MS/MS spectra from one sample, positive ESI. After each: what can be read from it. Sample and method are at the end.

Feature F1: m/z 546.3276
86.097 10 C5H12N+
120.080 30 C8H10N+
122.061 6
129.101 7 C6H13N2O+
143.114 6
146.082 7
173.128 8 C8H17N2O2+
187.106 100 C8H15N2O3+
201.124 6
211.141 10
219.146 18
245.127 10 C14H17N2O2+
247.143 35 C14H19N2O2+
263.142 10 C19H19O+
283.107 6 C16H15N2O3+
287.155 6
324.153 8 C15H22N3O5+
358.199 7 C21H28NO4+
360.227 14 C20H30N3O3+
434.214 6
535.305 7
543.289 10
543.347 19
544.214 6
544.263 8
544.327 8
544.357 11
546.332 27 C28H44N5O6+ (precursor)
Assignment: Tentative composition C28H44N5O6+. Confidence 0.81. Retention time: 169 s.

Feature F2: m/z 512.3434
86.096 15 C5H12N+
116.064 3
130.069 4
136.073 3
157.136 6
159.089 5
169.126 3
171.115 3
173.088 4
175.112 4
185.128 8 C9H17N2O2+
200.140 3
215.138 100 C10H19N2O3+
216.142 8
229.119 3
229.154 30 C11H21N2O3+
288.140 4
298.213 7
328.230 6
427.181 3
447.182 4
488.183 3
509.229 4
509.500 4
509.816 5
510.218 6
510.273 3
512.345 25 C25H46N5O6+ (precursor)
Assignment: Tentative composition C25H46N5O6+. The call may need more than this one scan. Confidence 0.59. Retention time: 176 s.

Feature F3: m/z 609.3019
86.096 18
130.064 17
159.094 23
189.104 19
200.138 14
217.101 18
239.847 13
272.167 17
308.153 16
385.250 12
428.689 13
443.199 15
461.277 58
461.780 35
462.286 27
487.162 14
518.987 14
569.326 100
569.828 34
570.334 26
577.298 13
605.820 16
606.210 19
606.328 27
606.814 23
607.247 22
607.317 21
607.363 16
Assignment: Fragments with one fitting formula: 130.064 C9H8N+, 86.096 C5H12N+. Commonly read as 130.064 (indole methylene), 86.096 (leucine or isoleucine immonium), though other structures fit. Retention time: 179 s.

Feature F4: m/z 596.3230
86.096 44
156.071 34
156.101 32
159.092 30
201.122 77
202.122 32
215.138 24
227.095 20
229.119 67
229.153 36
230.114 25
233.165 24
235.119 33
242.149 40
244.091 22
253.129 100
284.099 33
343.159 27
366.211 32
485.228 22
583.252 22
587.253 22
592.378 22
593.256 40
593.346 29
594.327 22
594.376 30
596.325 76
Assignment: Fragments with one fitting formula: 86.096 C5H12N+. Commonly read as 86.096 (leucine or isoleucine immonium), though other structures fit. Retention time: 180 s.

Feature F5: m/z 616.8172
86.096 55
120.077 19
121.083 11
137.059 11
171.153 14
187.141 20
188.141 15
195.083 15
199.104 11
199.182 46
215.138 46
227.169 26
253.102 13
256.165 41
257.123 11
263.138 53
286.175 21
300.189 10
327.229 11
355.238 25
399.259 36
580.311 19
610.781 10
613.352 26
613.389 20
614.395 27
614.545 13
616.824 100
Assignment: Fragments with one fitting formula: 137.059 C8H9O2+, 86.096 C5H12N+. Commonly read as 86.096 (leucine or isoleucine immonium), though other structures fit. Retention time: 181 s.

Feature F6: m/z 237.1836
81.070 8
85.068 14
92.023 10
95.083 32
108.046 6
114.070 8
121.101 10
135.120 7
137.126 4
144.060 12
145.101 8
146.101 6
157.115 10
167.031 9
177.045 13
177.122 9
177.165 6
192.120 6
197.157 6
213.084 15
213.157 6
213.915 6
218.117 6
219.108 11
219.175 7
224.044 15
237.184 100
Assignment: Tentative composition C15H25O2+. Some main peaks are unassigned, so the spectrum may be mixed. Retention time: 187 s.

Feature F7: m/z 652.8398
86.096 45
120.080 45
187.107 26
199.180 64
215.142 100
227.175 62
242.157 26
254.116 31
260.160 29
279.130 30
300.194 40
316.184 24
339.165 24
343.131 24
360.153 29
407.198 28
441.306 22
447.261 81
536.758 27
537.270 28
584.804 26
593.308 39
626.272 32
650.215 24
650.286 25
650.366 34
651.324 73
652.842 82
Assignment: Fragments with one fitting formula: 120.080 C8H10N+, 86.096 C5H12N+. Commonly read as 120.080 (phenylalanine immonium), 86.096 (leucine or isoleucine immonium), though other structures fit. Retention time: 189 s.

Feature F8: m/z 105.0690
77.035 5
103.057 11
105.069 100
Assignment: Tentative composition C8H9+. Possibly formed in the source. Retention time: 197 s.

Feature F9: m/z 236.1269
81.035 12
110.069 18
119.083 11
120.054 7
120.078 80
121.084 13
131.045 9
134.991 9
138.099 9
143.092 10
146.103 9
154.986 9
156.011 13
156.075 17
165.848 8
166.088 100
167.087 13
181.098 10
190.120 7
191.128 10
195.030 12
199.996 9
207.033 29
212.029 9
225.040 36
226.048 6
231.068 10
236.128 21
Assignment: Tentative composition C13H18NO3+. Some main peaks are unassigned, so the spectrum may be mixed. Retention time: 197 s.

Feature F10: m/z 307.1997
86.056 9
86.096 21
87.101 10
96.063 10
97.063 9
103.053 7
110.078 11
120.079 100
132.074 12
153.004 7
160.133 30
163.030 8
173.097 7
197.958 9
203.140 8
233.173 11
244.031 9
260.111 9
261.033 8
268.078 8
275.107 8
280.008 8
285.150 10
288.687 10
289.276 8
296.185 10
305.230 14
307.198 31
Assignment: Tentative composition C17H27N2O3+. A better scan would help confirm this. Retention time: 207 s.

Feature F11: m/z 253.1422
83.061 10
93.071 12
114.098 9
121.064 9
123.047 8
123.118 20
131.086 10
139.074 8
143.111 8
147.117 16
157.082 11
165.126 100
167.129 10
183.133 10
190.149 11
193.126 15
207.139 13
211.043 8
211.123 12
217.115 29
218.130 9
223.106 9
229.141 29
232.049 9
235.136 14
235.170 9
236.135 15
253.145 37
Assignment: Tentative composition C14H21O4+. Retention time: 207 s.

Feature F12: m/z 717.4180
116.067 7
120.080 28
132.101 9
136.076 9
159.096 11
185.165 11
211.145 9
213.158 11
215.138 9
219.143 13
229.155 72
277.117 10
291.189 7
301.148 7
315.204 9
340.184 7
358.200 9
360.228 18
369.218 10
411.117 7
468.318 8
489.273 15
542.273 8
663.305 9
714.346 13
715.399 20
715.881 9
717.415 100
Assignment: Fragments with one fitting formula: 132.101 C6H14NO2+, 120.080 C8H10N+. Commonly read as 120.080 (phenylalanine immonium), though other structures fit. Retention time: 209 s.

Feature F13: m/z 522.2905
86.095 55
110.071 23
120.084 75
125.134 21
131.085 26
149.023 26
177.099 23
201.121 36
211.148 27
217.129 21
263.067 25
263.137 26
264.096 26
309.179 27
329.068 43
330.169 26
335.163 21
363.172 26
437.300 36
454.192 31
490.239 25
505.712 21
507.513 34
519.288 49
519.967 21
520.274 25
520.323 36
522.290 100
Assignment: Fragments with one fitting formula: 131.085 C10H11+, 110.071 C5H8N3+, 86.095 C5H12N+. Commonly read as 110.071 (histidine immonium), 86.095 (leucine or isoleucine immonium), though other structures fit. Retention time: 210 s.

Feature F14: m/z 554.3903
86.095 11 C5H12N+
120.080 12 C8H10N+
130.062 6
159.094 7
175.111 6 C12H15O+
199.180 22 C11H23N2O+
200.149 8
215.137 100 C10H19N2O3+
216.139 7
225.121 6
227.171 20
229.152 9
326.250 6
328.226 15
329.208 7
340.258 8 C18H34N3O3+
358.114 6
386.171 6
454.252 6
455.158 6
497.241 6
518.226 11
536.236 21
551.259 5
551.309 6
552.303 13
552.357 9
554.387 44 C28H52N5O6+ (precursor)
Assignment: Tentative composition C28H52N5O6+. Confidence 0.65. Retention time: 213 s.
Chance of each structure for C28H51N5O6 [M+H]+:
- CCC(C)C(NC(=O)C(N)CC(C)C)C(=O)NC(C(=O)N1CCCC1C(=O)NC(C(=O)O)C(C)C)C(C)CC (in silico) (8%)
- CCC(C)C(NC(=O)C(CC(C)C)NC(=O)C(N)CC(C)C)C(=O)N1CCCC1C(=O)NC(C(=O)O)C(C)C (in silico) (5%)
- not listed (87%)

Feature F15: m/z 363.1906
136.074 8
137.051 5
138.096 5
148.076 15
150.054 34 C8H8NO2+
153.121 7
164.068 21
166.058 5
166.086 24 C9H12NO2+
176.069 5 C10H10NO2+
192.060 6
194.079 8
200.072 5
225.133 5
231.148 7 C14H19N2O+
238.106 100 C12H16NO4+
239.107 8
245.108 5
273.109 5
274.166 6
275.179 6
291.169 11 C16H23N2O3+ loss of C3H4O2
301.140 8
307.254 10
319.162 27
330.166 6
347.159 7 C18H23N2O5+ loss of CH4
361.203 9
Assignment: Tentative composition C19H27N2O5+. Confidence 0.79. Retention time: 217 s.

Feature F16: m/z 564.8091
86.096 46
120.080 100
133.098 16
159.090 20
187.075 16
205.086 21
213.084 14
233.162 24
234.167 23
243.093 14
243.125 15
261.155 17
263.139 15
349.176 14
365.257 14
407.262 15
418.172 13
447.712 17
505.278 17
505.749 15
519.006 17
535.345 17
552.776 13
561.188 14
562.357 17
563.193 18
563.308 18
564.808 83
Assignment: Fragments with one fitting formula: 159.090 C10H11N2+, 120.080 C8H10N+, 86.096 C5H12N+. Commonly read as 159.090 (tryptophan immonium), 120.080 (phenylalanine immonium), 86.096 (leucine or isoleucine immonium), though other structures fit. Retention time: 228 s.

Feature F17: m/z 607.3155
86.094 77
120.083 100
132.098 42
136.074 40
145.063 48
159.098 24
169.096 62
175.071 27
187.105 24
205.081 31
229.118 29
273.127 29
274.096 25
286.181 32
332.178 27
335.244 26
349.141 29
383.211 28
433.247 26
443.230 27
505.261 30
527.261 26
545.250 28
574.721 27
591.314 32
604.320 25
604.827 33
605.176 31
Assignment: Fragments with one fitting formula: 169.096 C8H13N2O2+. Retention time: 229 s.

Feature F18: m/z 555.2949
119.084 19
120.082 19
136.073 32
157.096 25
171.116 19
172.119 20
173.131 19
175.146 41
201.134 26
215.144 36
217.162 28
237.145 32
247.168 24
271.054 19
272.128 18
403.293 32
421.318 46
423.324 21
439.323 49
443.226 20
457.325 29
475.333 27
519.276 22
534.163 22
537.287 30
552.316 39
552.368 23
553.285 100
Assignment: Fragments with one fitting formula: 173.131 C13H17+, 171.116 C13H15+. Retention time: 240 s.

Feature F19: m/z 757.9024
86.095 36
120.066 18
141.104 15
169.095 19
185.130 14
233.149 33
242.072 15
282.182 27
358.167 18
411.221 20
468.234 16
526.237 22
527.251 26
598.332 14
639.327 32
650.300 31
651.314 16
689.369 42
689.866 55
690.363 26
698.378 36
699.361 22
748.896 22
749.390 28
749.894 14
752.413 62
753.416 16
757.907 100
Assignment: Fragments with one fitting formula: 86.095 C5H12N+. Commonly read as 86.095 (leucine or isoleucine immonium), though other structures fit. Retention time: 241 s.

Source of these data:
Source: Mus musculus
Acquired on: maXis
Sample metadata: treatment: control with PIC; material: feces
Dataset: CalTech murine model autism study
Accession: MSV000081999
